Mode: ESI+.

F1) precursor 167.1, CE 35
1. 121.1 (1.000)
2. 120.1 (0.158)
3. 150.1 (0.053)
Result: Tentative composition C9H12NO2+. What was isolated is the M+1 isotope of that ion. tR 894 s.

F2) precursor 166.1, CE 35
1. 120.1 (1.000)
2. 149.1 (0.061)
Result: Tentative composition C9H12NO2+. A better scan would help confirm this. tR 895 s.

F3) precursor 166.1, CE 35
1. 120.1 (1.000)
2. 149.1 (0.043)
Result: Tentative composition C9H12NO2+. tR 896 s.

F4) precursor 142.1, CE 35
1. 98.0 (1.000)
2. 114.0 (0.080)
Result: Tentative composition C6H12N3O+. A better scan would help confirm this. tR 897 s.

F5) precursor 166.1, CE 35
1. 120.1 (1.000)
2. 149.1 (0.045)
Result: The ion is C9H12NO2+. A better scan would help confirm this. tR 898 s.

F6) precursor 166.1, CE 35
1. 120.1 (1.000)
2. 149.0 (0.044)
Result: The ion is C9H12NO2+. A better scan would help confirm this. tR 900 s.

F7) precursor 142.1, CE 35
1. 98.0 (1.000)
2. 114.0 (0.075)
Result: Tentative composition C6H12N3O+. A better scan would help confirm this. tR 900 s.

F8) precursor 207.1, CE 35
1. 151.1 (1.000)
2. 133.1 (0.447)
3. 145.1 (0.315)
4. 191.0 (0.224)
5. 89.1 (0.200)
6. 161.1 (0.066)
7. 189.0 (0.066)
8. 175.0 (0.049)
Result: Tentative composition C11H15N2O2+. Another ion of the same compound would help confirm this. tR 901 s.

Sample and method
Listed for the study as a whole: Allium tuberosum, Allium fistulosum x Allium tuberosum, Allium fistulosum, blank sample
Instrument: LTQ-FT (Thermo Fisher Scientific)
This injection: cultivar: Kinumidori; organism: Allium tuberosum; tissue: leaf
Dataset: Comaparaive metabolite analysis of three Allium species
